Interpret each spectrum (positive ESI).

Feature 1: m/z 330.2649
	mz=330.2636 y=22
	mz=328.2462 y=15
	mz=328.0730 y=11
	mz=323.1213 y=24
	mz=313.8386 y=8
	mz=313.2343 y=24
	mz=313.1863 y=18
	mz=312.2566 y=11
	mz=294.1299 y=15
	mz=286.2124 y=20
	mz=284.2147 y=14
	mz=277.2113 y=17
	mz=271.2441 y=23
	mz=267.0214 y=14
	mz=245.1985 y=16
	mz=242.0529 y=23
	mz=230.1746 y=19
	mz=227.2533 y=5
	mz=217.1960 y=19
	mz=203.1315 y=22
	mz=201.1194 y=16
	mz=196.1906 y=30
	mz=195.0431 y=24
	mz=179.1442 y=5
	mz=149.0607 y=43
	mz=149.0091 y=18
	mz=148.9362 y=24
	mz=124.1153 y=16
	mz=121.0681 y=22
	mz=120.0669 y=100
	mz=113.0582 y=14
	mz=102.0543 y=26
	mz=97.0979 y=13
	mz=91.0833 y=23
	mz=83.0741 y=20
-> Tentative composition C18H36NO4+. Eluted at 362 s.

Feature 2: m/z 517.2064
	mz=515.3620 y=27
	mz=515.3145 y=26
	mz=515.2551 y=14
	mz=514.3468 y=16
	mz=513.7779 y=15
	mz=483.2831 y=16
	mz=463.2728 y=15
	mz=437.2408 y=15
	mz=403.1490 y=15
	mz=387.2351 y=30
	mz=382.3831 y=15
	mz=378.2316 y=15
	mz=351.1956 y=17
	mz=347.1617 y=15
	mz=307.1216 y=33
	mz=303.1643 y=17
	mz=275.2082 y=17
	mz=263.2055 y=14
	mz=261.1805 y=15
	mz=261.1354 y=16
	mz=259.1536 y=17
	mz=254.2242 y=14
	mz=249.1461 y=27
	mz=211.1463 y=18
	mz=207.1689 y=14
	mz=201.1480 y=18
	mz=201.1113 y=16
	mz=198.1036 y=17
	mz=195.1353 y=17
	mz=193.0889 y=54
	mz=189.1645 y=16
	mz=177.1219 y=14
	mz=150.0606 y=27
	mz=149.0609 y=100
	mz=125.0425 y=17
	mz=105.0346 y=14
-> Neutral losses: HPO3 to 437.2408. Eluted at 347 s.

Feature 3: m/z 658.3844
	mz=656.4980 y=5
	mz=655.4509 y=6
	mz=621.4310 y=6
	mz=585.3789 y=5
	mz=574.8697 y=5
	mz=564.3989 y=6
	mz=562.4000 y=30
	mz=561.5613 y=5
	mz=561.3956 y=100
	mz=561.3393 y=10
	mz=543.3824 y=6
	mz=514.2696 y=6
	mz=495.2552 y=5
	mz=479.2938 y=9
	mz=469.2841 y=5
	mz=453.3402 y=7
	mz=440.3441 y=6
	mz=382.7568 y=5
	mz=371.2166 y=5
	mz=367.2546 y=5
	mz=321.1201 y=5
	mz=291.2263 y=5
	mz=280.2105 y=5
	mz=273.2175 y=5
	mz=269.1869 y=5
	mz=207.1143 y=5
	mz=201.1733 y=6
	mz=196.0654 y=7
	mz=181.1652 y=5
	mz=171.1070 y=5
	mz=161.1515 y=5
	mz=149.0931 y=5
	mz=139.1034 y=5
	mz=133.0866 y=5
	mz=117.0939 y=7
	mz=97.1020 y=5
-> Tentative composition C28H61NNaO12S+. This ion alone may not settle the call. Estimated probability 0.70. Eluted at 382 s.
Peak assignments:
  m/z 97.1020 C7H13+
  m/z 133.0866 C6H13O3+
  m/z 196.0654 C6H14NO4S+
  m/z 321.1201 C13H21O9+
  m/z 367.2546 C18H39O5S+
  m/z 469.2841 C22H45O8S+
  m/z 495.2552 C21H44NaO9S+
  m/z 561.3956 C28H58NaO9+
  m/z 585.3789 C28H57O12+

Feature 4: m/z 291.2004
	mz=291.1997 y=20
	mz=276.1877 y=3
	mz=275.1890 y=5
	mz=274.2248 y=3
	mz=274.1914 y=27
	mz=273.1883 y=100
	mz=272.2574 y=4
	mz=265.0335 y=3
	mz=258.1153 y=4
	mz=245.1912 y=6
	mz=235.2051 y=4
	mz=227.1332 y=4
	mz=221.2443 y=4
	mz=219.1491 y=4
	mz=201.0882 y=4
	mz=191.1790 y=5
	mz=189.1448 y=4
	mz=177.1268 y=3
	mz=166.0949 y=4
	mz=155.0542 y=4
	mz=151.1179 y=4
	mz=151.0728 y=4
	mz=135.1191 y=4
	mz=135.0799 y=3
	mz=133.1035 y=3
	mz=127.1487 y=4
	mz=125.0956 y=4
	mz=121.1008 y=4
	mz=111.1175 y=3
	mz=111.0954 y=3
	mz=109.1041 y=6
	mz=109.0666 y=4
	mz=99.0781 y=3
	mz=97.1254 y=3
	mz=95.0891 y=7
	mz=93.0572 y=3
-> Likely formula C15H30O3S ([M+H]+, ion C15H31O3S+). A better scan would help confirm this. Estimated probability 0.72. Eluted at 285 s.
Peak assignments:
  m/z 125.0956 C8H13O+
  m/z 155.0542 C8H11OS+
  m/z 191.1790 C14H23+
  m/z 245.1912 C14H29OS+
  m/z 273.1883 C15H29O2S+
  m/z 291.1997 C15H31O3S+ (precursor)

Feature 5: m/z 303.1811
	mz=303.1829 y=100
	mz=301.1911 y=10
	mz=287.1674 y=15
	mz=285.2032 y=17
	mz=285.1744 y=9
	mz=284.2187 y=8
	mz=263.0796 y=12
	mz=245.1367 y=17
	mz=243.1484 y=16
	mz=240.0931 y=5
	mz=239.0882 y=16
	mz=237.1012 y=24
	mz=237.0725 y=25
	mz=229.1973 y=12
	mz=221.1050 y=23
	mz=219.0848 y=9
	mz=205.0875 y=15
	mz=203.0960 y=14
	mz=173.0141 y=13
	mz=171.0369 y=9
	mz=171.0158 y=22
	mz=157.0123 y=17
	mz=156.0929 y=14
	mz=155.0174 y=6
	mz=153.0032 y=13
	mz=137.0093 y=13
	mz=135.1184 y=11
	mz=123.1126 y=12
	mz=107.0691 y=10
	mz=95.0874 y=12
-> By mass alone: 135.1184 C10H15+, 107.0691 C4H11O3+, 95.0874 C7H11+. Eluted at 374 s.

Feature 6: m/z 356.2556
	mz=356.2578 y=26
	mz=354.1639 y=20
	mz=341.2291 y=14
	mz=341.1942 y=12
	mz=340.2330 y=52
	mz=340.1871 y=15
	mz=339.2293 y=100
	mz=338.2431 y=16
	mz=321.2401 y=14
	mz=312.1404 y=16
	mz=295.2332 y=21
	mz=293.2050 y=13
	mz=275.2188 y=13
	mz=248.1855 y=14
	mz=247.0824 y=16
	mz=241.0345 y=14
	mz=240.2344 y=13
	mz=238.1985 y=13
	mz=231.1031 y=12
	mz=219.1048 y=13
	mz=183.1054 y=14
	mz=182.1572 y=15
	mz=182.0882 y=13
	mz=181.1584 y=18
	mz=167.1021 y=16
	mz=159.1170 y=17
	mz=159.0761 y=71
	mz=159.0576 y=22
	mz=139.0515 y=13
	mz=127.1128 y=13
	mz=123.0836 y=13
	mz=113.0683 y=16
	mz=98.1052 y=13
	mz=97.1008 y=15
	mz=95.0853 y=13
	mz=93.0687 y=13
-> Tentative composition C18H34N3O4+. This ion alone may not settle the call. Estimated probability 0.55. Eluted at 274 s.
Peak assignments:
  m/z 93.0687 C7H9+
  m/z 95.0853 C7H11+
  m/z 97.1008 C7H13+
  m/z 127.1128 C8H15O+
  m/z 139.0515 C6H7N2O2+
  m/z 159.0761 C6H11N2O3+
  m/z 159.1170 C12H15+
  m/z 167.1021 C5H15N2O4+
  m/z 181.1584 C12H21O+
  m/z 240.2344 C15H30NO+
  m/z 248.1855 C12H26NO4+
  m/z 275.2188 C15H31O4+
  m/z 338.2431 C18H32N3O3+
  m/z 339.2293 C18H31N2O4+
  m/z 356.2578 C18H34N3O4+ (precursor)

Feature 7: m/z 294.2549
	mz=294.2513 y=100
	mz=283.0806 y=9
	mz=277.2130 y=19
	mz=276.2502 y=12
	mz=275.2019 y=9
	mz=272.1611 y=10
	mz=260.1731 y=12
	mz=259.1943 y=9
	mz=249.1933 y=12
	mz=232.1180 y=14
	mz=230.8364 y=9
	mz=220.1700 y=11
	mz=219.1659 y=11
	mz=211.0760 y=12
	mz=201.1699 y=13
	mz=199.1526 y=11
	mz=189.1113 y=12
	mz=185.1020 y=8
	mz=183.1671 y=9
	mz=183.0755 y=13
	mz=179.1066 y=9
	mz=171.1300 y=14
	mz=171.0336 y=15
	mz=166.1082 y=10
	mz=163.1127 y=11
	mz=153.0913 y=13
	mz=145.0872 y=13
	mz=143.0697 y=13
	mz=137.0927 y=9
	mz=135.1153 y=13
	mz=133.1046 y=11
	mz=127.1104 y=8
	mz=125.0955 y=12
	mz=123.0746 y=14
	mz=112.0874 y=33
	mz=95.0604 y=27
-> Ranked ion formulas (unconfirmed): C17H32N3O+ 0.08. Eluted at 276 s.

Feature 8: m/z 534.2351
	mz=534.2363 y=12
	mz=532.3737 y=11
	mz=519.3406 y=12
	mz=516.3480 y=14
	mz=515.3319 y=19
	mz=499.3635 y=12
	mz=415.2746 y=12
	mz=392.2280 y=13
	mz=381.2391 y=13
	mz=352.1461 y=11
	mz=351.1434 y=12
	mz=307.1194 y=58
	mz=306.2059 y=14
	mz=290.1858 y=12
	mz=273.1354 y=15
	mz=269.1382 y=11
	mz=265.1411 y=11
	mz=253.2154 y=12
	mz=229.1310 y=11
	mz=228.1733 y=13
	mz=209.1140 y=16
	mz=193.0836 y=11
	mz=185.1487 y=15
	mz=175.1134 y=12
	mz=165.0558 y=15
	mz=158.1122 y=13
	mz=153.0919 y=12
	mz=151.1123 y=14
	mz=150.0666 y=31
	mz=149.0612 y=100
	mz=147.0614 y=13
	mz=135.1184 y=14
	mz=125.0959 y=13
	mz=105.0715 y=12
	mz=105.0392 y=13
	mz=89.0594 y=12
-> By mass alone: 135.1184 C10H15+, 89.0594 C4H9O2+. Eluted at 348 s.

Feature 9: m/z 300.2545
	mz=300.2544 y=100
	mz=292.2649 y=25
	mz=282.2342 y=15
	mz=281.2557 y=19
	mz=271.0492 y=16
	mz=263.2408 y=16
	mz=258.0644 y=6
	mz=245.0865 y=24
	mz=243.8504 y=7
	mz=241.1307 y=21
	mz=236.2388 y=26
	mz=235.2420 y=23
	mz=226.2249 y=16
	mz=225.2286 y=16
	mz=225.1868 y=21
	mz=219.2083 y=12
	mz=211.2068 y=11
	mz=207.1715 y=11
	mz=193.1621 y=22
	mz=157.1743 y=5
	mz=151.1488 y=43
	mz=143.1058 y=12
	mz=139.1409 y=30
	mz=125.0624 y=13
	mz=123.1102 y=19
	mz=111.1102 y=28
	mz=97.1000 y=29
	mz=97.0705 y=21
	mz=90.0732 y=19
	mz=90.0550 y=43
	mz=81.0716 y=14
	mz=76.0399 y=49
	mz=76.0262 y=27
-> Tentative composition C17H34NO3+. Eluted at 388 s.

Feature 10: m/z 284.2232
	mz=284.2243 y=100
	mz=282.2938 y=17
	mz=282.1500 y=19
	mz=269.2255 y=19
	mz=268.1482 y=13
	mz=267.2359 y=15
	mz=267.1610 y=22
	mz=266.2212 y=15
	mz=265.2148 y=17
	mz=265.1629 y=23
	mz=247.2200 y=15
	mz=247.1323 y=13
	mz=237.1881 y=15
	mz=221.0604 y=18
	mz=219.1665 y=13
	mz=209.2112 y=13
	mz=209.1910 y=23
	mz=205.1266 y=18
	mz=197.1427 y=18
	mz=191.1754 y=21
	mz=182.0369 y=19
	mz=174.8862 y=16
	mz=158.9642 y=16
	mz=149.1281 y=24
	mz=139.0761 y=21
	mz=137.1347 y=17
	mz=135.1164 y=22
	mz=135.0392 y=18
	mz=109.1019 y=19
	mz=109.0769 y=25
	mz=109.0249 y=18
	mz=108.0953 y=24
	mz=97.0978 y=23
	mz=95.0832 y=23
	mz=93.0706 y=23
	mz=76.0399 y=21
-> Tentative composition C16H30NO3+. A better scan would help confirm this. Much of the strong signal is not assigned to this ion. Eluted at 344 s.

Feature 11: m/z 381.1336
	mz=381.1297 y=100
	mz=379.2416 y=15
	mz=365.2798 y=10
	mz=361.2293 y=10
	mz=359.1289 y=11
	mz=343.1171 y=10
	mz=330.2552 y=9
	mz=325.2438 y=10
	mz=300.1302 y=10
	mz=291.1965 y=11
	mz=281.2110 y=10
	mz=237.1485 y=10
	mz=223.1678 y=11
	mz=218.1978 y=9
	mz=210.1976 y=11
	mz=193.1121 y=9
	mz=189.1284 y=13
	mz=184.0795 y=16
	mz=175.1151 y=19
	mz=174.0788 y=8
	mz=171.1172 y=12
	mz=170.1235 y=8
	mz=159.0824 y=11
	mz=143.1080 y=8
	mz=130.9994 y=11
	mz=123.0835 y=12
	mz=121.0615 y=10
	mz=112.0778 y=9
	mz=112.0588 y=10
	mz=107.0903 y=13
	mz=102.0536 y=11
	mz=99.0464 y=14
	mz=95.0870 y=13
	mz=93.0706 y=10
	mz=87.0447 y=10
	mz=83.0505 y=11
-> Tentative composition C20H22NaO6+. This ion alone may not settle the call. Eluted at 327 s.

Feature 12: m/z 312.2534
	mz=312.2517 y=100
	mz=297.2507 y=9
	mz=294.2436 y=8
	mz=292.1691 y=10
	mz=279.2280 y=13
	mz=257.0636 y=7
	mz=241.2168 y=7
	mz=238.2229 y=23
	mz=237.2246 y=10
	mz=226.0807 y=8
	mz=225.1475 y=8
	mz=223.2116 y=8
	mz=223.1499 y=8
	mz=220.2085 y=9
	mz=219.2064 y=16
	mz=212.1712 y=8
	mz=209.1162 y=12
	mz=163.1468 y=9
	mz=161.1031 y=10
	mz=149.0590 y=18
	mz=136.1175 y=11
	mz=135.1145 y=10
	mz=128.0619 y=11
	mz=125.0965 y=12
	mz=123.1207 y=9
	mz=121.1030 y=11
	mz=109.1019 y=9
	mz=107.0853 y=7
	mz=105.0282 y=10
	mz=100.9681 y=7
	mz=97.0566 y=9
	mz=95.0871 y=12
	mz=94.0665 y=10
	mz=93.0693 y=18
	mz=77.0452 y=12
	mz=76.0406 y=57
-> Tentative composition C18H34NO3+. Estimated probability 0.89. Eluted at 385 s.
Peak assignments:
  m/z 76.0406 C2H6NO2+
  m/z 93.0693 C7H9+
  m/z 94.0665 C6H8N+
  m/z 95.0871 C7H11+
  m/z 107.0853 C8H11+
  m/z 109.1019 C8H13+
  m/z 121.1030 C9H13+
  m/z 125.0965 C8H13O+
  m/z 149.0590 C9H9O2+
  m/z 163.1468 C12H19+
  m/z 220.2085 C15H26N+
  m/z 225.1475 C13H21O3+
  m/z 241.2168 C15H29O2+
  m/z 294.2436 C18H32NO2+
  m/z 312.2517 C18H34NO3+ (precursor)

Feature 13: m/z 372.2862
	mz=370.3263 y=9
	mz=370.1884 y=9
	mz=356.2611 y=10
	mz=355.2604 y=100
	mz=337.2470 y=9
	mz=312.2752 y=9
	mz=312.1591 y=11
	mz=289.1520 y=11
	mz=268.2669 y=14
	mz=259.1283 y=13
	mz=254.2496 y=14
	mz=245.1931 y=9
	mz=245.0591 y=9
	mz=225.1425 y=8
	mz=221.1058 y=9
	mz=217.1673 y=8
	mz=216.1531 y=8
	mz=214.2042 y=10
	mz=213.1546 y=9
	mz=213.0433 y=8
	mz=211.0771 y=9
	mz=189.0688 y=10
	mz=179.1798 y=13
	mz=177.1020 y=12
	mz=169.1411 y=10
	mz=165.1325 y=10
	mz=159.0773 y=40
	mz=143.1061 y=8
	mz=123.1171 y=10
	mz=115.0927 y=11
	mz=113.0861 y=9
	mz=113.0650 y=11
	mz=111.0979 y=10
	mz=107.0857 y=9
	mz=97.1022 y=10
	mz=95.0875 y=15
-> Tentative composition C19H38N3O4+. A better scan would help confirm this. Estimated probability 0.77. Eluted at 310 s.
Peak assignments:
  m/z 97.1022 C7H13+
  m/z 107.0857 C8H11+
  m/z 123.1171 C9H15+
  m/z 143.1061 C8H15O2+
  m/z 159.0773 C6H11N2O3+
  m/z 177.1020 C10H13N2O+
  m/z 179.1798 C13H23+
  m/z 254.2496 C16H32NO+
  m/z 337.2470 C19H33N2O3+
  m/z 355.2604 C19H35N2O4+

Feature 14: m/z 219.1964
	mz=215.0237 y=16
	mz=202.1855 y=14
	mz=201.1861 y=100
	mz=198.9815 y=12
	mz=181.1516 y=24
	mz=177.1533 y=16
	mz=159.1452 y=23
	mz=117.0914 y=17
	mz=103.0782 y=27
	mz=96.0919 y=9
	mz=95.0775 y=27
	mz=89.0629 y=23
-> Tentative composition C12H27O3+. A better scan would help confirm this. Eluted at 378 s.

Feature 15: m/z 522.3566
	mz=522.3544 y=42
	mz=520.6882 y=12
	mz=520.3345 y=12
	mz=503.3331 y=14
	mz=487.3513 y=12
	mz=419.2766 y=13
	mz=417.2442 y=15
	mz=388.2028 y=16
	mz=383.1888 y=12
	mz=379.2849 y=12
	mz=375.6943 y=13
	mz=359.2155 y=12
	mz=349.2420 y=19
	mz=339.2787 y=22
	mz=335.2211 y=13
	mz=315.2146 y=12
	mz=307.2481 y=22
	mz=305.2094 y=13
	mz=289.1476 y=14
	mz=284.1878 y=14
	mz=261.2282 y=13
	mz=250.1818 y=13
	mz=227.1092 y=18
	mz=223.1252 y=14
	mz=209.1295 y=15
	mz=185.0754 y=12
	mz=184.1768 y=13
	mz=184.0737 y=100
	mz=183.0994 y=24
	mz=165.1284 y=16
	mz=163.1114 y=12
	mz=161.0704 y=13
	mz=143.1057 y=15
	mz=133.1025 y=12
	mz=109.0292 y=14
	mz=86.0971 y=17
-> Ion formula C26H53NO7P+; adduct and structure open. A better scan would help confirm this. Estimated probability 0.94. Eluted at 358 s.
Peak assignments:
  m/z 86.0971 C5H12N+
  m/z 109.0292 C6H5O2+
  m/z 133.1025 C10H13+
  m/z 143.1057 C8H15O2+
  m/z 163.1114 C11H15O+
  m/z 165.1284 C11H17O+
  m/z 209.1295 C9H22O3P+
  m/z 227.1092 C15H15O2+
  m/z 250.1818 C15H24NO2+
  m/z 284.1878 C15H26NO4+
  m/z 359.2155 C15H36O7P+
  m/z 379.2849 C23H39O4+
  m/z 522.3544 C26H53NO7P+ (precursor)

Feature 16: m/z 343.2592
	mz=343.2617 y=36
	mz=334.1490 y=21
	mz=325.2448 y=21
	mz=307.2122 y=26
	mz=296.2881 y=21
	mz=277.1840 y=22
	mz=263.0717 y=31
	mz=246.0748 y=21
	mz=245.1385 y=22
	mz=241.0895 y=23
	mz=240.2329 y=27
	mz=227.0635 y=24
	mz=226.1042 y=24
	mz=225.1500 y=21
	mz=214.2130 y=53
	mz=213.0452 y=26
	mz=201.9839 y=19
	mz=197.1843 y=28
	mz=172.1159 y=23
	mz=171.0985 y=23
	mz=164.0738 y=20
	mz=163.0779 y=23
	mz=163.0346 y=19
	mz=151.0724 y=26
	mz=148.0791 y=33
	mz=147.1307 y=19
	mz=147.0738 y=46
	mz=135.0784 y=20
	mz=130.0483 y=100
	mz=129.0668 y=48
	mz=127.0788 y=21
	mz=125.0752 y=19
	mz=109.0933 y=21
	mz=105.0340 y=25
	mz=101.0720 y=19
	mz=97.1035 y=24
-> Tentative composition C18H35N2O4+. Much of the strong signal is not assigned to this ion. Eluted at 312 s.

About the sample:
Sample origin: Homo sapiens
Acquired on: maXis
Preparation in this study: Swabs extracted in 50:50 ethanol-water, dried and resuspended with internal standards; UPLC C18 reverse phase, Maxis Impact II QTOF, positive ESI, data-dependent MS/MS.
Sample: time: Week 11; clinical group: healthy; method: reverse phase C18, positive ESI, Maxis Impact II; material: skin swab, armpit
Dataset: Lululemon clothes study
Keywords: clothes, beauty
MassIVE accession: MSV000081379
